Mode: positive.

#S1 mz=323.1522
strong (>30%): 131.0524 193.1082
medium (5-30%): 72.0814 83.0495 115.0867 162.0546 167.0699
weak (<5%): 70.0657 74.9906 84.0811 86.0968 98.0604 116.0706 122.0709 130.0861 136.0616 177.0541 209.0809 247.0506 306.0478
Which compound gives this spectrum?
Low-mass fragments fit 115.0867 C5H11N2O+, 83.0495 C5H7O+. RT = 7.6 min

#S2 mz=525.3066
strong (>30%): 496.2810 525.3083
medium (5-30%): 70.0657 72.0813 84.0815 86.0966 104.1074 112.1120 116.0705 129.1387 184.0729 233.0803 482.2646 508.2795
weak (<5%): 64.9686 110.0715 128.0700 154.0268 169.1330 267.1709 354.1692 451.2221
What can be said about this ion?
Low-mass fragments fit 169.1330 C9H17N2O+, 129.1387 C7H17N2+, 128.0700 C6H10NO2+, 116.0705 C5H10NO2+, 112.1120 C7H14N+, 110.0715 C5H8N3+, 104.1074 C5H14NO+, 86.0966 C5H12N+. RT = 7.6 min

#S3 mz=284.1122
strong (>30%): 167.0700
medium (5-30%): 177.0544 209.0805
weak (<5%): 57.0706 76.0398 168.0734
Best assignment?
Tentative composition C13H18NO6+. RT = 7.6 min.
Assigned peaks: 209.0805 C11H13O4+ (loss of C2H5NO2); 177.0544 C10H9O3+; 167.0700 C9H11O3+; 76.0398 C2H6NO2+

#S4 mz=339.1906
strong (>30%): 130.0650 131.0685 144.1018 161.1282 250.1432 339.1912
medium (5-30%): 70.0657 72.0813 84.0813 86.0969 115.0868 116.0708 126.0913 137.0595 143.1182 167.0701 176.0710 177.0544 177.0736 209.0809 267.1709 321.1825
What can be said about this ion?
Tentative composition C17H27N2O5+. RT = 7.7 min.
Assigned peaks: 339.1912 C17H27N2O5+ (precursor); 267.1709 C14H23N2O3+ (loss of C3H4O2); 250.1432 C14H20NO3+ (loss of C3H7NO2); 209.0809 C11H13O4+; 177.0544 C10H9O3+; 176.0710 C10H10NO2+; 167.0701 C9H11O3+; 161.1282 C7H17N2O2+; 144.1018 C7H14NO2+; 143.1182 C7H15N2O+; 137.0595 C8H9O2+; 130.0650 C9H8N+; 126.0913 C7H12NO+; 116.0708 C5H10NO2+; 115.0868 C5H11N2O+; 86.0969 C5H12N+; 84.0813 C5H10N+; 72.0813 C4H10N+; 70.0657 C4H8N+

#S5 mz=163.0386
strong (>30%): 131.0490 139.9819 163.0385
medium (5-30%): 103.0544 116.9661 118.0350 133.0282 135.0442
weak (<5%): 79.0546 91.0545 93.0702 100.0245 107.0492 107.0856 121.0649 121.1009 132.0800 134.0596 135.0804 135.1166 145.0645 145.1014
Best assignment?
The ion is C9H7O3+. RT = 7.7 min

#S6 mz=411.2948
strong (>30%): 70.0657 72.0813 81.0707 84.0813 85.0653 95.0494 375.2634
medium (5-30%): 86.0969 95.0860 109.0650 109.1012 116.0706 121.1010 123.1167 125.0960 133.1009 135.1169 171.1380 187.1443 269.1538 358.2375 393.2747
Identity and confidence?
Low-mass fragments fit 171.1380 C10H19O2+, 135.1169 C10H15+, 133.1009 C10H13+, 125.0960 C8H13O+, 123.1167 C9H15+, 121.1010 C9H13+, 116.0706 C5H10NO2+, 109.1012 C8H13+, 109.0650 C7H9O+, 95.0494 C6H7O+. RT = 7.7 min

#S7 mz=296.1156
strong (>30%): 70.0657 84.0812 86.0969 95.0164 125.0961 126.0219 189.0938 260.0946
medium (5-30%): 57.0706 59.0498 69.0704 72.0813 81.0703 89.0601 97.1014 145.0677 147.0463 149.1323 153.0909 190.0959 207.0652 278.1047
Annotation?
Tentative composition C11H22NO6S+. RT = 7.7 min.
Assigned peaks: 278.1047 C11H20NO5S+ (loss of H2O); 260.0946 C11H18NO4S+ (loss of 2 H2O); 189.0938 C9H17O2S+; 153.0909 C9H13O2+; 149.1323 C11H17+; 145.0677 C7H13OS+; 126.0219 C2H8NO3S+; 125.0961 C8H13O+; 97.1014 C7H13+; 95.0164 C2H7O2S+; 89.0601 C4H9O2+; 86.0969 C5H12N+; 84.0812 C5H10N+; 81.0703 C6H9+; 72.0813 C4H10N+; 70.0657 C4H8N+; 69.0704 C5H9+; 59.0498 C3H7O+; 57.0706 C4H9+
Structure candidates for C11H21NO6S [M+H]+, most likely first: azelaoyltaurine, O=C(O)CCCCCCCC(=O)NCCS(=O)(=O)O (21%); other (79%)

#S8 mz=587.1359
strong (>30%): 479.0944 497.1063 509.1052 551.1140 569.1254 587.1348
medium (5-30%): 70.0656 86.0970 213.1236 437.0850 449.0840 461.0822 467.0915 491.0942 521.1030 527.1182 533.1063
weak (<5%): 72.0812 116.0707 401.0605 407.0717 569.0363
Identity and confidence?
Neutral losses: H2O to 569.1254, 3 H2O to 533.1063. RT = 7.7 min

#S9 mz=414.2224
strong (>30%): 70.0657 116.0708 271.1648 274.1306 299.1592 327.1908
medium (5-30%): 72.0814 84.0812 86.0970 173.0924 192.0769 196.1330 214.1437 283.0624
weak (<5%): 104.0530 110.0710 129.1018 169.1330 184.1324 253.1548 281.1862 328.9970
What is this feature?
Ion C19H32N3O7+, likely [M+H]+ of C19H31N3O7; structure open. RT = 7.7 min.
Assigned peaks: 327.1908 C16H27N2O5+ (loss of C3H5NO2); 299.1592 C14H23N2O5+; 271.1648 C13H23N2O4+; 253.1548 C13H21N2O3+; 214.1437 C11H20NO3+; 196.1330 C11H18NO2+; 192.0769 C9H10N3O2+; 184.1324 C10H18NO2+; 173.0924 C7H13N2O3+; 116.0708 C5H10NO2+; 86.0970 C5H12N+; 84.0812 C5H10N+; 72.0814 C4H10N+; 70.0657 C4H8N+

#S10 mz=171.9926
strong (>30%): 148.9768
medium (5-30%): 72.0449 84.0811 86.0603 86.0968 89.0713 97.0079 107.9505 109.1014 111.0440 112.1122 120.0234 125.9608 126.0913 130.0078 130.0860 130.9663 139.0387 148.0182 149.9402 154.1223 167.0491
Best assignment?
Unassigned. RT = 7.7 min

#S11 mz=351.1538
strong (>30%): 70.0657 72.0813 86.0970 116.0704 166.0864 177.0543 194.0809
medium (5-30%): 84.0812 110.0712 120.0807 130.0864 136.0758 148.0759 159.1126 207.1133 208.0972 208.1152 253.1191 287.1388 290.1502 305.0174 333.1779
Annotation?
Neutral losses: CH2O2 + H2O to 287.1388. Low-mass fragments fit 166.0864 C9H12NO2+, 159.1126 C7H15N2O2+, 136.0758 C8H10NO+, 130.0864 C6H12NO2+, 120.0807 C8H10N+, 116.0704 C5H10NO2+, 110.0712 C5H8N3+, 84.0812 C5H10N+. Formula candidates: C17H23N2O6+, score 0.36. RT = 7.7 min

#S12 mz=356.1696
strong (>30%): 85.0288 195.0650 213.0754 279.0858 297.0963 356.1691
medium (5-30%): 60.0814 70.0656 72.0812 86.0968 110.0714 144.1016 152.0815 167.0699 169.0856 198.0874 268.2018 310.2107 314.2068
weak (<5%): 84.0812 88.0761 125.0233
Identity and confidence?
Ion C17H26NO7+, likely [M+H]+ of C17H25NO7; structure open. RT = 7.7 min.
Assigned peaks: 356.1691 C17H26NO7+ (precursor); 297.0963 C14H17O7+ (loss of C3H9N); 279.0858 C14H15O6+ (loss of C3H11NO); 213.0754 C10H13O5+; 195.0650 C10H11O4+; 169.0856 C9H13O3+; 167.0699 C9H11O3+; 144.1016 C7H14NO2+; 125.0233 C6H5O3+; 88.0761 C4H10NO+; 86.0968 C5H12N+; 85.0288 C4H5O2+; 84.0812 C5H10N+; 72.0812 C4H10N+; 70.0656 C4H8N+; 60.0814 C3H10N+

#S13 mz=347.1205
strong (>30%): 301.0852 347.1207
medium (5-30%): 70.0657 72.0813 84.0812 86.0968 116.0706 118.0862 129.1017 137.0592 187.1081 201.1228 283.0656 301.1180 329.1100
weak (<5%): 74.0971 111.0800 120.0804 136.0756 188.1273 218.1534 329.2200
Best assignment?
Neutral losses: H2O to 329.1100. Low-mass fragments fit 136.0756 C8H10NO+, 129.1017 C6H13N2O+, 120.0804 C8H10N+, 118.0862 C5H12NO2+, 116.0706 C5H10NO2+, 111.0800 C7H11O+, 86.0968 C5H12N+, 84.0812 C5H10N+. RT = 7.7 min

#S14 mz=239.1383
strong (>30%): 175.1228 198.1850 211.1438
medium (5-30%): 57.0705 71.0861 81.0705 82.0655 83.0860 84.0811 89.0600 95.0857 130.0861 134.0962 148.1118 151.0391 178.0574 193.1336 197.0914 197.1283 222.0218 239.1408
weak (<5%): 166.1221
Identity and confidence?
Tentative composition C12H19N2O3+. Class: Carboxylic acids and derivatives. RT = 7.8 min.
Assigned peaks: 239.1408 C12H19N2O3+ (precursor); 211.1438 C11H19N2O2+ (loss of CO); 197.1283 C10H17N2O2+ (loss of C2H2O); 197.0914 C9H13N2O3+ (loss of C3H6); 193.1336 C11H17N2O+ (loss of CH2O2); 175.1228 C11H15N2+ (loss of CH2O2 + H2O); 166.1221 C10H16NO+ (loss of C2H3NO2); 151.0391 C8H7O3+ (loss of C4H12N2); 148.1118 C10H14N+ (loss of C2H5NO3); 134.0962 C9H12N+; 130.0861 C6H12NO2+; 95.0857 C7H11+; 84.0811 C5H10N+; 83.0860 C6H11+; 82.0655 C5H8N+; 81.0705 C6H9+; 71.0861 C5H11+; 57.0705 C4H9+
Structure candidates for C12H18N2O3 [M+H]+, most likely first: 2-amino-6-(2-formyl-5-methylpyrrol-1-yl)hexanoic acid, Cc1ccc(C=O)n1CCCCC(N)C(=O)O (in silico) (19%); other (81%)

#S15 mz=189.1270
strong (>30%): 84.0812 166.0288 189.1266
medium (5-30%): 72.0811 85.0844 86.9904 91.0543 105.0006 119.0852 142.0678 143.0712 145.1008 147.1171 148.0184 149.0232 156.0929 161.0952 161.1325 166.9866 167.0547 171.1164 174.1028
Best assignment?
Neutral losses: H2O to 171.1164, CO to 161.1325, C2H2O to 147.1171. Low-mass fragments fit 174.1028 C10H12N3+, 171.1164 C13H15+, 161.1325 C12H17+, 147.1171 C11H15+, 145.1008 C11H13+, 119.0852 C9H11+, 91.0543 C7H7+. RT = 7.8 min

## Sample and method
Sample origin: Mus musculus
Sample: treatment: high-fat diet
Study: The effect of Hyperoside in High-fat Fed mus on Metabolism
Keywords: hyperin, intestinal flora, transcriptomics, metabolomics
Repository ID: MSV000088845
